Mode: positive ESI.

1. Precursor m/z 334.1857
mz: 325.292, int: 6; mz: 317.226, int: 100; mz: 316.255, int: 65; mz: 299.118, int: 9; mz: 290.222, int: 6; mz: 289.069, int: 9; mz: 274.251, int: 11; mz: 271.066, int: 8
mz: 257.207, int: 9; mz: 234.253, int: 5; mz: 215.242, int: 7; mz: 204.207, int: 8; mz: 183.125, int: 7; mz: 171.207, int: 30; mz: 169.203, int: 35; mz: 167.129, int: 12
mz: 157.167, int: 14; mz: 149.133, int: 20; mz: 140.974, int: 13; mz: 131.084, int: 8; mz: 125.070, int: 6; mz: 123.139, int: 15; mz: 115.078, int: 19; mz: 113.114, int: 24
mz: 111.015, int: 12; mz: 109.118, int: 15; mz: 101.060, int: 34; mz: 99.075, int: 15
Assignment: Composition C15H28NO7+; not identified further. This scan alone may not settle the call. Some main peaks are unassigned, so the spectrum may be mixed. RT = 3.4 min

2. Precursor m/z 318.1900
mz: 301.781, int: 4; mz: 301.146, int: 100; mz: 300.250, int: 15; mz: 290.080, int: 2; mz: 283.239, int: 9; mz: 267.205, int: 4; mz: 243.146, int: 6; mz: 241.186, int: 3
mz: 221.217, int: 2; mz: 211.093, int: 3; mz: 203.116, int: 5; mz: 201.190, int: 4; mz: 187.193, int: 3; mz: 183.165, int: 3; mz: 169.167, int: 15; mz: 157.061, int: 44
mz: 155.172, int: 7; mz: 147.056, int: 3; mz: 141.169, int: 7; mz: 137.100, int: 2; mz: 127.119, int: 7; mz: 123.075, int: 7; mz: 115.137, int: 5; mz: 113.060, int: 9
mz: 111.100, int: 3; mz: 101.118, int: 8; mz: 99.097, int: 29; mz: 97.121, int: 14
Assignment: Composition C15H28NO6+; not identified further. This scan alone may not settle the call. Some main peaks are unassigned, so the spectrum may be mixed. RT = 2.4 min

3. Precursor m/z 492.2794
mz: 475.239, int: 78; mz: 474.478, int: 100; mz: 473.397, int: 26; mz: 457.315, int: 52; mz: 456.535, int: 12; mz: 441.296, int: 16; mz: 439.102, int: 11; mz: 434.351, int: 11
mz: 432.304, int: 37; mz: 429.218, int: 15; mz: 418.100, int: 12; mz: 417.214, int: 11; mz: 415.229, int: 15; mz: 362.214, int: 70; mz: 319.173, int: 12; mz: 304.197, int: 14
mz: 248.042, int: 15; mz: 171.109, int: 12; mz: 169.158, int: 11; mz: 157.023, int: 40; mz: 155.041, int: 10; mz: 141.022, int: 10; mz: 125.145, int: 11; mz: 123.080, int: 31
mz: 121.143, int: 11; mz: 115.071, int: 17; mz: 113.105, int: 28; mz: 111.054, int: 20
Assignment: Composition C23H42NO10+; not identified further. This scan alone may not settle the call. RT = 2.1 min

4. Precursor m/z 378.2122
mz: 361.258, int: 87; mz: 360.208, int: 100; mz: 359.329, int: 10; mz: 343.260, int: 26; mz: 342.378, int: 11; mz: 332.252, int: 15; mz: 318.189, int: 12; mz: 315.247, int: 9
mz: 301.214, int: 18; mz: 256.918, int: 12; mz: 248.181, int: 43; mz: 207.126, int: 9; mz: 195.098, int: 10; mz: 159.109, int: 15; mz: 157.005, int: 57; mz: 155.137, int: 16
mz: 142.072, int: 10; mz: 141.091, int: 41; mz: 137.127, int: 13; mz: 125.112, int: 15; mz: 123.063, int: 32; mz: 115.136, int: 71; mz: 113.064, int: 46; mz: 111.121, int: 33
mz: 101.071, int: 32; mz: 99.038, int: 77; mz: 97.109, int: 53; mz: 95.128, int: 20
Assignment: Tentative composition C17H32NO8+. This scan alone may not settle the call. Some main peaks are unassigned, so the spectrum may be mixed. RT = 3.3 min

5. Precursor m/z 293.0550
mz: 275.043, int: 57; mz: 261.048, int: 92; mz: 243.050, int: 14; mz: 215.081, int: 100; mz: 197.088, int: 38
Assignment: Likely inorganic or metal-containing ion. This scan alone may not settle the call. Confidence 0.78. RT = 2.3 min

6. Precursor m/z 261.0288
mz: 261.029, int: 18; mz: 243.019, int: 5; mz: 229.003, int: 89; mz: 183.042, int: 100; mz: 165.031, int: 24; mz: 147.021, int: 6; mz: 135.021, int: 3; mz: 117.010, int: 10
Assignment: Likely metal adduct ion. Confidence 0.72. RT = 2.3 min

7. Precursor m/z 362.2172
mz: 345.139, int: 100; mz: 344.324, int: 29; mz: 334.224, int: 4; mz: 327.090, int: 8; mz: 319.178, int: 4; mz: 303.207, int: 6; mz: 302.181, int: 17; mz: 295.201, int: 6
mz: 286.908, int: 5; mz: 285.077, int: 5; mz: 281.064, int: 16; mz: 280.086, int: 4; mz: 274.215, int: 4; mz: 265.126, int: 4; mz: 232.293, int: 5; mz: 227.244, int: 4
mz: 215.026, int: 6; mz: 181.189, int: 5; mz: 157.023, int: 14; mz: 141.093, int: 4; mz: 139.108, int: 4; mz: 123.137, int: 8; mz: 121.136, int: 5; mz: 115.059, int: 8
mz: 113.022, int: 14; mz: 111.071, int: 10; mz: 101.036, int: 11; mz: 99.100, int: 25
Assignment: Composition C17H32NO7+; not identified further. This scan alone may not settle the call. RT = 2.6 min

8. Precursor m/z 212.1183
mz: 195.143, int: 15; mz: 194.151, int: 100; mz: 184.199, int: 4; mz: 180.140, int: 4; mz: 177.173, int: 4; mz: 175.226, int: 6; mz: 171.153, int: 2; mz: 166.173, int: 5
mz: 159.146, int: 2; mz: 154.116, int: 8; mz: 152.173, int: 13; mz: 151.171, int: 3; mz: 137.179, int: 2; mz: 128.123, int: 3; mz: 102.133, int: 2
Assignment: Tentative composition C13H14N3+. This scan alone may not settle the call. RT = 3.0 min

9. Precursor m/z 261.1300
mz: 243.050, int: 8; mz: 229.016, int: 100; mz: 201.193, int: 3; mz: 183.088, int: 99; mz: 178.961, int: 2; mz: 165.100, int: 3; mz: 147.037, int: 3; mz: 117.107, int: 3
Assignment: Tentative composition C10H22NaO6+. This ion alone may not settle the call. RT = 2.7 min

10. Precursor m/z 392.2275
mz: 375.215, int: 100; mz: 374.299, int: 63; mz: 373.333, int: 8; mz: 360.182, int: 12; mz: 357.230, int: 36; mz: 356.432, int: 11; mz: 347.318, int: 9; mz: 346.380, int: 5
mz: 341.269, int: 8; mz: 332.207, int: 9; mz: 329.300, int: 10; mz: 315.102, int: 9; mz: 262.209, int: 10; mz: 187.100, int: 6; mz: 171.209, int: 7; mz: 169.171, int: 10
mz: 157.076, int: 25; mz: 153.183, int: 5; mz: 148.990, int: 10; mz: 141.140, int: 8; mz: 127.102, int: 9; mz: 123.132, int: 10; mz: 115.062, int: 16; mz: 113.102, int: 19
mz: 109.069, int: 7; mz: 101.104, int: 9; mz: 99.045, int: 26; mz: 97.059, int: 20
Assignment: Tentative composition C18H34NO8+. This scan alone may not settle the call. Some main peaks are unassigned, so the spectrum may be mixed. RT = 2.2 min

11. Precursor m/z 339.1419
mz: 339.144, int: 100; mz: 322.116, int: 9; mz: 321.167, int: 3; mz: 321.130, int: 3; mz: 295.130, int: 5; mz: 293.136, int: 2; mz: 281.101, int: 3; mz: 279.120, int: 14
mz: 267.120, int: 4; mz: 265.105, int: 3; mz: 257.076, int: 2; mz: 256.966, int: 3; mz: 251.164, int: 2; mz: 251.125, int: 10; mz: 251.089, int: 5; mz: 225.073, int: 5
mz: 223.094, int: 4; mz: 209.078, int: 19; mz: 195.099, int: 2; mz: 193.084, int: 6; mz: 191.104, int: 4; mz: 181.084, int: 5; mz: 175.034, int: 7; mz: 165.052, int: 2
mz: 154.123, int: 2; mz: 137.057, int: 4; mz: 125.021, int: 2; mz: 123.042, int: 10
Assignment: Precursor loses NH3 to 322.116, CH2O2 to 293.136, C2H4O2 to 279.120, C6H10O4 to 193.084. Small ions: 154.123 C9H16NO+. RT = 2.8 min

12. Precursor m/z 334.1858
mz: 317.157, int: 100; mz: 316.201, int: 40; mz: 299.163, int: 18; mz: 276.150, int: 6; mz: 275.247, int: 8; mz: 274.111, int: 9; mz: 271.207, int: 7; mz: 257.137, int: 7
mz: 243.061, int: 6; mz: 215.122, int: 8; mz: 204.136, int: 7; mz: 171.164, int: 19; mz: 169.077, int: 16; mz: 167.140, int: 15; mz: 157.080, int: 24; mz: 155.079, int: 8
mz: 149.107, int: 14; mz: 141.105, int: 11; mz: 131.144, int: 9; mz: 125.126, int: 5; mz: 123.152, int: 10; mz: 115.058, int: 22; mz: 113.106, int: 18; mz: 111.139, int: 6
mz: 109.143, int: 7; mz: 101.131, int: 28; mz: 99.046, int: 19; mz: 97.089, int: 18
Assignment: Composition C15H28NO7+; not identified further. This scan alone may not settle the call. RT = 2.9 min

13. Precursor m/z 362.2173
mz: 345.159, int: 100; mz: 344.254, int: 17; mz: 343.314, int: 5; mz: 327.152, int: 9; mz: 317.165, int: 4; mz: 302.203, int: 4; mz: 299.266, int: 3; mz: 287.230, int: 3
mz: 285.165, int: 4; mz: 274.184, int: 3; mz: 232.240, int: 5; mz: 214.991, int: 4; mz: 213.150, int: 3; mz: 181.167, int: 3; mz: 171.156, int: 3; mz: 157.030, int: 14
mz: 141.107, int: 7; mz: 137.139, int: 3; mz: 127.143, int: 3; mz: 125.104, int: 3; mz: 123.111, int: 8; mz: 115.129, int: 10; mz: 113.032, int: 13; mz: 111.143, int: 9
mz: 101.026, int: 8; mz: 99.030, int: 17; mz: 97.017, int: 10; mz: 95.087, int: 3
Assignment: Composition C17H32NO7+; not identified further. This scan alone may not settle the call. RT = 3.3 min

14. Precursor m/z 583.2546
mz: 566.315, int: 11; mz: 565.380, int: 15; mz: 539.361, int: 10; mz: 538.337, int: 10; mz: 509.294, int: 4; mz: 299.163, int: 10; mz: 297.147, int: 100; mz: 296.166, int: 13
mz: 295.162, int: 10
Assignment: Tentative composition C33H35N4O6+. This scan alone may not settle the call. Confidence 0.84. RT = 2.4 min.
Peak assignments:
295.162 C10H23N4O6+
297.147 C17H19N3O2+•

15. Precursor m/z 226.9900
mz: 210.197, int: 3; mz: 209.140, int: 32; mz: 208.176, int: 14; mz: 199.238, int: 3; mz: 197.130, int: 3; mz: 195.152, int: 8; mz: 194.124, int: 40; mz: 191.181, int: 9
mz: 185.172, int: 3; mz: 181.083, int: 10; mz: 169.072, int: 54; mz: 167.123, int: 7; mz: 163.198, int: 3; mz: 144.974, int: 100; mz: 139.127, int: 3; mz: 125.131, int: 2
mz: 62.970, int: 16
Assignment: Likely inorganic or metal-containing ion. This scan alone may not settle the call. Confidence 0.78. RT = 2.7 min

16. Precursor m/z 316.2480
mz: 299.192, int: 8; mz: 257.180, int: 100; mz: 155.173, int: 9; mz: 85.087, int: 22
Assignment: Composition C17H34NO4+; not identified further. This scan alone may not settle the call. RT = 3.4 min

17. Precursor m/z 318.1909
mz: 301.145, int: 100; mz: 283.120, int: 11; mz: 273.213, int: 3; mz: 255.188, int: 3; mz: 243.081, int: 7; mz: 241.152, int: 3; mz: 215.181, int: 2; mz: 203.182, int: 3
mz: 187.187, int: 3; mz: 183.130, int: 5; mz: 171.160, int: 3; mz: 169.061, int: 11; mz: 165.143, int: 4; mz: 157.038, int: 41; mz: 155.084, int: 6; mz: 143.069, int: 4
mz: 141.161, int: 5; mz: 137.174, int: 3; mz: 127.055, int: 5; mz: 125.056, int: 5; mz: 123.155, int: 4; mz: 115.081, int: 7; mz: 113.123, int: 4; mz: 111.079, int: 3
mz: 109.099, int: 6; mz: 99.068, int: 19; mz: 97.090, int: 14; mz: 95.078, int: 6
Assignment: Composition C15H28NO6+; not identified further. This scan alone may not settle the call. Some main peaks are unassigned, so the spectrum may be mixed. RT = 2.9 min

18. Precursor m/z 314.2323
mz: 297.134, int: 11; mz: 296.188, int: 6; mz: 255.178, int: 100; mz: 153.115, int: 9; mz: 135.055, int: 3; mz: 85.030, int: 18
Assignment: Composition C17H32NO4+; not identified further. This scan alone may not settle the call. Some main peaks are unassigned, so the spectrum may be mixed. RT = 3.2 min

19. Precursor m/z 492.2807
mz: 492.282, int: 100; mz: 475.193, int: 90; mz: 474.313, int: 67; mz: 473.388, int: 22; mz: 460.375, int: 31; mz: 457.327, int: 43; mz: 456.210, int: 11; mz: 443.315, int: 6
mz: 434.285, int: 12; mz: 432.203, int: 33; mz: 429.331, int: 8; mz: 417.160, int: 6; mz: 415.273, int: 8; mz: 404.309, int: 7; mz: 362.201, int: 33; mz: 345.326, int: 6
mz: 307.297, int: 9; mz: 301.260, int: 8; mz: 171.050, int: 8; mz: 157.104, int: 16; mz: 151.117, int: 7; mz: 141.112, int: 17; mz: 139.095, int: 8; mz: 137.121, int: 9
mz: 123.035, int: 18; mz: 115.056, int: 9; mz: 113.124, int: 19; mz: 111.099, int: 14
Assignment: Tentative composition C23H42NO10+. This scan alone may not settle the call. Some main peaks are unassigned, so the spectrum may be mixed. RT = 3.0 min

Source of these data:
Instrument: LTQ Velos ETD
Study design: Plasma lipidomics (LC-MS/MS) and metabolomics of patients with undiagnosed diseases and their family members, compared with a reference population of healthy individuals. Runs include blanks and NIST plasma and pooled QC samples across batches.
Run type: pooled QC
Method: LC-MS/MS lipidomics, positive mode
Project: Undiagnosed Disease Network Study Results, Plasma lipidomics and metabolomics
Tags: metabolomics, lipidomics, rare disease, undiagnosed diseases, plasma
